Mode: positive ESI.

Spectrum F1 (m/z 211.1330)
193.123 100 C12H17O2+ loss of H2O
147.096 52
175.109 15
151.080 11
194.197 8
165.188 6
183.119 5
169.199 4
137.085 3
153.115 3
149.031 2
Annotation: Ion formula probably C12H19O3+. Retention time: 278 s.

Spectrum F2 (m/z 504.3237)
375.172 100 C21H28O4P+
431.234 56 C25H36O4P+ loss of C4H11N
487.297 18 C29H44O4P+ loss of NH3
319.108 6 C17H20O4P+
357.317 3
128.954 3
189.797 2
164.172 2
219.944 2
250.189 2
Annotation: Ion formula probably C29H47NO4P+. Retention time: 318 s.
Structure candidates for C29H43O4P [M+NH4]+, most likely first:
0.47 CC(C)(C)c1cc2c(c(C(C)(C)C)c1)OP(=O)(O)Oc1c(cc(C(C)(C)C)cc1C(C)(C)C)C2
0.53 none of these

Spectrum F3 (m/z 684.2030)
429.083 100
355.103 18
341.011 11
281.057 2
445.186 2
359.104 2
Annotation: Reads as siloxane background ion. This scan alone may not settle the call. Retention time: 274 s.

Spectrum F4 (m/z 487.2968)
375.172 100 C21H28O4P+
319.109 20 C17H20O4P+
431.234 13 C25H36O4P+ loss of C4H8
Annotation: Tentatively CC(C)(C)c1cc2c(c(C(C)(C)C)c1)OP(=O)(O)Oc1c(cc(C(C)(C)C)cc1C(C)(C)C)C2 (C29H43O4P, [M+H]+). Retention time: 320 s.
Structure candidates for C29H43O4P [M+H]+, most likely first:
0.52 CC(C)(C)c1cc2c(c(C(C)(C)C)c1)OP(=O)(O)Oc1c(cc(C(C)(C)C)cc1C(C)(C)C)C2
0.04 CC(C)(C)c1ccc2c(C(C)(C)C)c1Cc1c(C(C)(C)C)ccc(c1C(C)(C)C)OP(=O)(O)O2
0.04 COP1(=O)Oc2c(cc(C(C)(C)C)cc2C(C)(C)C)-c2cc(C(C)(C)C)cc(C(C)(C)C)c2O1
0.04 CC(C)(C)c1cc2c(c(C(C)(C)C)c1)Cc1c(cc(C(C)(C)C)cc1C(C)(C)C)OP(=O)(O)O2
0.36 none of these

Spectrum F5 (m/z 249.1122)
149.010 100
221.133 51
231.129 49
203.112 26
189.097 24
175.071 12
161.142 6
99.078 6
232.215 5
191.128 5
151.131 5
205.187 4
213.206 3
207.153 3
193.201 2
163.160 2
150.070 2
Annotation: The ion is C14H17O4+. This scan alone may not settle the call. Much of the strong signal is not assigned to this ion. Retention time: 343 s.

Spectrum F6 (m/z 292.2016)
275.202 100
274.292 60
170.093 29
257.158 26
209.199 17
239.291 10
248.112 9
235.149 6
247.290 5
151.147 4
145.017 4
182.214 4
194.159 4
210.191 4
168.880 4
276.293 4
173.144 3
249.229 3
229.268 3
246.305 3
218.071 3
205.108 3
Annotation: The ion is C16H26N3O2+. This scan alone may not settle the call. Much of the strong signal is not assigned to this ion. Retention time: 304 s.

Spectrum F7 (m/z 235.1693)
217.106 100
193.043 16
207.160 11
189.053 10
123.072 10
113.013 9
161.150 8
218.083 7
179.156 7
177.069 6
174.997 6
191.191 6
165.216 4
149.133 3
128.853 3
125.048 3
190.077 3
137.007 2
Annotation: Ion formula probably C15H23O2+. This scan alone may not settle the call. Much of the strong signal is not assigned to this ion. Retention time: 313 s.

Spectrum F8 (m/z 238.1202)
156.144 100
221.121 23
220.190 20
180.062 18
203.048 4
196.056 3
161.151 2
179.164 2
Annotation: The ion is C11H21KNO2+. This ion alone may not settle the call. Much of the strong signal is not assigned to this ion. Retention time: 295 s.

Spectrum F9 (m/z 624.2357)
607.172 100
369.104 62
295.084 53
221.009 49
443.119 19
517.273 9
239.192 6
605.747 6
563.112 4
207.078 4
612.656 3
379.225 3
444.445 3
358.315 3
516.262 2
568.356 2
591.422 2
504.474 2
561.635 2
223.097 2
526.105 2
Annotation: Reads as siloxane background ion. This scan alone may not settle the call. Retention time: 325 s.

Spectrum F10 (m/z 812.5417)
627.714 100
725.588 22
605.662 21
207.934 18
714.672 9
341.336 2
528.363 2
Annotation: Ion formula probably C44H79NO10P+. This scan alone may not settle the call. Much of the strong signal is not assigned to this ion. Retention time: 314 s.

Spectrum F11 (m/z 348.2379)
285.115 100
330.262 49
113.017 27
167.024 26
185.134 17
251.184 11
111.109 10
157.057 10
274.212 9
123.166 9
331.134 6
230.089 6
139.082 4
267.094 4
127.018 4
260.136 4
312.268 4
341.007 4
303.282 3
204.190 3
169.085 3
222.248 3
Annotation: Ion formula probably C17H34NO6+. This scan alone may not settle the call. Much of the strong signal is not assigned to this ion. Retention time: 284 s.

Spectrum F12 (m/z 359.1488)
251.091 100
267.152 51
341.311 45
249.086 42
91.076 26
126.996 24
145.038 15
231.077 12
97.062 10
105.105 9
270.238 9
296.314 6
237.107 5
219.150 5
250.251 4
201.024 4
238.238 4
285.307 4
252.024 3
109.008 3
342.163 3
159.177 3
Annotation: The ion is C20H23O6+. This scan alone may not settle the call. Much of the strong signal is not assigned to this ion. Retention time: 312 s.

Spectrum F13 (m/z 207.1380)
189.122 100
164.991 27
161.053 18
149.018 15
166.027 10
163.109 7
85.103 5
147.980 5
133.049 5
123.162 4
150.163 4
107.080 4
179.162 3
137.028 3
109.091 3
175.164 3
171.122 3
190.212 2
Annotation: The ion is C13H19O2+. This scan alone may not settle the call. Much of the strong signal is not assigned to this ion. Retention time: 323 s.

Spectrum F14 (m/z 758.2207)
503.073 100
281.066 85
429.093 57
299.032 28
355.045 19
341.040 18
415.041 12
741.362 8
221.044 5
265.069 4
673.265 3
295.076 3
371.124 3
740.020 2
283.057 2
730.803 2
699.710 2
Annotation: Reads as siloxane background ion. This scan alone may not settle the call. Retention time: 340 s.

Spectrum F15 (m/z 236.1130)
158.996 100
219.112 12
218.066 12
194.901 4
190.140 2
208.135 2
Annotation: Ion formula probably C9H18NO6+. This scan alone may not settle the call. Much of the strong signal is not assigned to this ion. Retention time: 292 s.

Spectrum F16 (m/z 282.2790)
282.279 100 C18H36NO+ precursor
247.242 36 C18H31+ loss of H2O + NH3
265.253 32 C18H33O+ loss of NH3
97.101 12 C7H13+
135.117 10 C10H15+
149.133 10 C11H17+
111.117 10 C8H15+
114.091 10 C6H12NO+
128.107 9 C7H14NO+
95.085 8 C7H11+
163.148 8
109.101 7 C8H13+
121.101 7 C9H13+
142.123 6 C8H16NO+
100.075 5 C5H10NO+
156.138 5 C9H18NO+
177.164 5
111.080 5 C7H11O+
123.117 5 C9H15+
125.096 5 C8H13O+
170.154 5 C10H20NO+
191.180 4
Annotation: A weak lead: FA 18:1 amide, C18H35NO, [M+H]+. Retention time: 327 s.

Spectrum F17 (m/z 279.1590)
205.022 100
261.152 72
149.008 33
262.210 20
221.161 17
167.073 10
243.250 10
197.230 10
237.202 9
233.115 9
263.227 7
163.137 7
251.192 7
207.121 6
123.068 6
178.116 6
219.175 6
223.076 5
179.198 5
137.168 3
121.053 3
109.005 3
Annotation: The ion is C16H23O4+. This scan alone may not settle the call. Much of the strong signal is not assigned to this ion. Retention time: 301 s.

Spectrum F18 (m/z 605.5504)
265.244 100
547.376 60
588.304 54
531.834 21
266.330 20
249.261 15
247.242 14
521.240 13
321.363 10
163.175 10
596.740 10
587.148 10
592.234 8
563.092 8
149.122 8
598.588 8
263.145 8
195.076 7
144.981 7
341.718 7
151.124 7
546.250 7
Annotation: The ion is C39H73O4+. This scan alone may not settle the call. Retention time: 326 s.

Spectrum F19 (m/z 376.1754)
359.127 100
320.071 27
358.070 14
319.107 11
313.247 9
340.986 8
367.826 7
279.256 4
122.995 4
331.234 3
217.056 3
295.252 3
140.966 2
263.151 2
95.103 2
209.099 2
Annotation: Ion formula probably C20H26NO6+. This scan alone may not settle the call. Much of the strong signal is not assigned to this ion. Retention time: 310 s.

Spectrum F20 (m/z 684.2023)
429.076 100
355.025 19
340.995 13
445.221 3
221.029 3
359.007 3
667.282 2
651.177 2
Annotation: Reads as siloxane background ion. This scan alone may not settle the call. Retention time: 337 s.

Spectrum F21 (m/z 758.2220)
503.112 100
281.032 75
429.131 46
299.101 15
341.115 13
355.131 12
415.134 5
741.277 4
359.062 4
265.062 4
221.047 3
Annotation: Reads as siloxane background ion. This scan alone may not settle the call. Retention time: 275 s.

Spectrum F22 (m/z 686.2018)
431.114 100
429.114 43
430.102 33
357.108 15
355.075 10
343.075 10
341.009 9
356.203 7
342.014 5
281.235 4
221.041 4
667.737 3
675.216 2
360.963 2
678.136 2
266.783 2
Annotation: Reads as siloxane background ion. This scan alone may not settle the call. Retention time: 283 s.

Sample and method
Organism or sample type: Homo sapiens
Instrument: LTQ Orbitrap Velos
This injection: material: Calu-3 2B4 cells; time: 3 hours; method: lipidomics, positive mode; treatment: MERS-CoV expressing RFP infection
Data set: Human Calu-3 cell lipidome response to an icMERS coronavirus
